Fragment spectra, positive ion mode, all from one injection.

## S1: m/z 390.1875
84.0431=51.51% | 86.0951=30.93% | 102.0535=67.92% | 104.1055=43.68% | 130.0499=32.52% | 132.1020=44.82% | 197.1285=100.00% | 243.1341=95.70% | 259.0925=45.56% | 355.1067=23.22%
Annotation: C16H28N3O8+; most likely C16H27N3O8 as [M+H]+. No structure assigned. This scan alone may not settle the call. Retention time: 2.5 min.
Peak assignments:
130.0499 = C5H8NO3+
132.1020 = C6H14NO2+
197.1285 = C10H17N2O2+
243.1341 = C11H19N2O4+
259.0925 = C10H15N2O6+

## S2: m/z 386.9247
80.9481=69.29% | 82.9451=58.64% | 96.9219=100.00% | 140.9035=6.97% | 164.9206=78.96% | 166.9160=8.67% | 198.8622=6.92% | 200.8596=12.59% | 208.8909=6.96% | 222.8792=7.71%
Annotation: Reads as inorganic or metal-containing ion. Retention time: 0.6 min.

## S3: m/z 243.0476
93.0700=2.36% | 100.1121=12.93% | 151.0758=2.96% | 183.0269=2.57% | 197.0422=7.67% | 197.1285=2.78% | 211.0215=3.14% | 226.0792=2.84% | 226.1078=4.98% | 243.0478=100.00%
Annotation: Precursor loses CH4O to 211.0215, CH2O2 to 197.0422, C2H4O2 to 183.0269. Retention time: 2.4 min.

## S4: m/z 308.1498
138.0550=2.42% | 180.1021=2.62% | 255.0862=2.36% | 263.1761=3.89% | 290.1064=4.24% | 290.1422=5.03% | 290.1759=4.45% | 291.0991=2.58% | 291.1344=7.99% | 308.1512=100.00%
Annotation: By mass alone: 138.0550 C7H8NO2+. Retention time: 0.7 min.

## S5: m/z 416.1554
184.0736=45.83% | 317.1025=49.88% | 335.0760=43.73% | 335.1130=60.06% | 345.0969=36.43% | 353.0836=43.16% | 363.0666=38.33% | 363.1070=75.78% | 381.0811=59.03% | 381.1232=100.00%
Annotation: Unassigned. Retention time: 0.8 min.

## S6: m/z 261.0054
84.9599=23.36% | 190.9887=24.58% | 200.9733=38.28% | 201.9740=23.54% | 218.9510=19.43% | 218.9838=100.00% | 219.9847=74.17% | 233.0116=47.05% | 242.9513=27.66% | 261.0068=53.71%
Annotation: Reads as inorganic or metal-containing ion. Retention time: 0.6 min.

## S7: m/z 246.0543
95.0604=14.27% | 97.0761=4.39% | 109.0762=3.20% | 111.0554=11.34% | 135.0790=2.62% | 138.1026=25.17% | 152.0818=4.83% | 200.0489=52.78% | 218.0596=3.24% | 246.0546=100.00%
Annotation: Ion formula probably C8H12N3O4S+. This scan alone may not settle the call. Retention time: 1.4 min.
Peak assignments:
95.0604 = C5H7N2+
97.0761 = C5H9N2+
109.0762 = C6H9N2+
111.0554 = C5H7N2O+
138.1026 = C7H12N3+
152.0818 = C7H10N3O+ (CH2O3S lost)
200.0489 = C7H10N3O2S+ (CH2O2 lost)
218.0596 = C7H12N3O3S+ (CO lost)
246.0546 = precursor

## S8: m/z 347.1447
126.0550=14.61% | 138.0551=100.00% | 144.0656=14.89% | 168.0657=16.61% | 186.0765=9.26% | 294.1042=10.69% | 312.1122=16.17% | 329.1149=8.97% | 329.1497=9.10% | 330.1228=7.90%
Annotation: [M+H-H2O]+ of C14H24N2O9; probably (NAM)-A, CC(=O)NC1C(O)OC(CO)C(O)C1OC(C)C(=O)NC(C)C(=O)O or a near isomer. Likely class: Organooxygen compounds. Retention time: 2.6 min.
Peak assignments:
126.0550 = C6H8NO2+
138.0551 = C7H8NO2+
144.0656 = C6H10NO3+
168.0657 = C8H10NO3+
186.0765 = C8H12NO4+
Structure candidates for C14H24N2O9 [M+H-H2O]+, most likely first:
(NAM)-A, CC(=O)NC1C(O)OC(CO)C(O)C1OC(C)C(=O)NC(C)C(=O)O 46%
not listed 54%

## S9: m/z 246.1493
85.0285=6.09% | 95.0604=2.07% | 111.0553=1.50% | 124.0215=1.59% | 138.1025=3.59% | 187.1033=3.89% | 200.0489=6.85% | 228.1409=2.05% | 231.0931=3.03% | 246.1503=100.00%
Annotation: By mass alone: 138.1025 C7H12N3+, 95.0604 C5H7N2+, 85.0285 C4H5O2+. Retention time: 0.7 min.

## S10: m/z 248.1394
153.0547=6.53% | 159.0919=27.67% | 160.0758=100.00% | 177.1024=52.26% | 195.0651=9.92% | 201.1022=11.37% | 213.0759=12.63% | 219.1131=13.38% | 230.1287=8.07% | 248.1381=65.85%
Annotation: [M+H]+ of C13H17N3O2; a weak lead is 3-amino-N-[2-(5-hydroxy-1H-indol-3-yl)ethyl]propanamide, NCCC(=O)NCCc1c[nH]c2ccc(O)cc12 or something close to it. Likely class: Indoles and derivatives. Retention time: 2.6 min.
Peak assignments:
159.0919 = C10H11N2+ (C3H7NO2 lost)
160.0758 = C10H10NO+ (C3H8N2O lost)
177.1024 = C10H13N2O+ (C3H5NO lost)
201.1022 = C12H13N2O+ (CH5NO lost)
219.1131 = C12H15N2O2+ (CH3N lost)
230.1287 = C13H16N3O+ (H2O lost)
248.1381 = precursor
Structure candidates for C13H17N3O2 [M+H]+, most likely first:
3-amino-N-[2-(5-hydroxy-1H-indol-3-yl)ethyl]propanamide, NCCC(=O)NCCc1c[nH]c2ccc(O)cc12 33%
not listed 67%

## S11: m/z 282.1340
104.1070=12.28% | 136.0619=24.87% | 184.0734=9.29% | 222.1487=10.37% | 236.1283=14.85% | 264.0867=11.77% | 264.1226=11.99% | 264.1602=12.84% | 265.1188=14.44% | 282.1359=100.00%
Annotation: Precursor loses H2O to 264.1226, CH2O2 to 236.1283. By mass alone: 136.0619 C5H6N5+, 104.1070 C5H14NO+. Commonly read as 136.0619 (protonated adenine), 104.1070 (choline), though other structures fit. Retention time: 0.7 min.

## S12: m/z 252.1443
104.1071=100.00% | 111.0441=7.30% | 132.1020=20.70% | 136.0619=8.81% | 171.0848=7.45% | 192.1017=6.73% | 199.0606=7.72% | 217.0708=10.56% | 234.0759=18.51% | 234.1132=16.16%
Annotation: By mass alone: 136.0619 C5H6N5+, 132.1020 C6H14NO2+, 104.1071 C5H14NO+. Commonly read as 104.1071 (choline), though other structures fit. Tentative formulas, best first: C10H22NO6+ 0.20. Retention time: 0.8 min.

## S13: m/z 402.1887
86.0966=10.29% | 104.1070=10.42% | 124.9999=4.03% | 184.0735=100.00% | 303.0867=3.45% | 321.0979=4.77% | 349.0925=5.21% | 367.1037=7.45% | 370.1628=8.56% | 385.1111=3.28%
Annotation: C15H33NO9P+; most likely C15H32NO9P as [M+H]+. No structure assigned. Retention time: 2.2 min.
Peak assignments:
86.0966 = C5H12N+
104.1070 = C5H14NO+
124.9999 = C2H6O4P+
184.0735 = C5H15NO4P+
370.1628 = C14H29NO8P+ (CH4O lost)

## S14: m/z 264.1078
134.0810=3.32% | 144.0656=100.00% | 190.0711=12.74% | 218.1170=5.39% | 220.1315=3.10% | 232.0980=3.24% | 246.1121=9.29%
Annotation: C10H18NO7+; most likely C10H17NO7 as [M+H]+. No structure assigned. Retention time: 1.4 min.
Peak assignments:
144.0656 = C6H10NO3+
190.0711 = C7H12NO5+ (C3H6O2 lost)
Structure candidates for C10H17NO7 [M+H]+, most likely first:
CC(O)C(NC(CCCC(=O)O)C(=O)O)C(=O)O 9%
2-acetamido-5-(2,3-dihydroxypropoxy)-5-oxopentanoic acid, CC(=O)NC(CCC(=O)OCC(O)CO)C(=O)O 8%
not listed 83%

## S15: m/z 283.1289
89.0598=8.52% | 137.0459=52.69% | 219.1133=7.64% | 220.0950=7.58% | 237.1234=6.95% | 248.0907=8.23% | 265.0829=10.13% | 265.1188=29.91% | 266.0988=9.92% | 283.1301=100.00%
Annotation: Ion formula probably C13H19N2O5+. Retention time: 1.4 min.

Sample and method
Source given for the study: Ocean Environmental Samples
MS platform: Q Exactive
Method: Q Exactive
Dataset: 220420 EcoHABMBARI0421 EnvMetabOrbi
MassIVE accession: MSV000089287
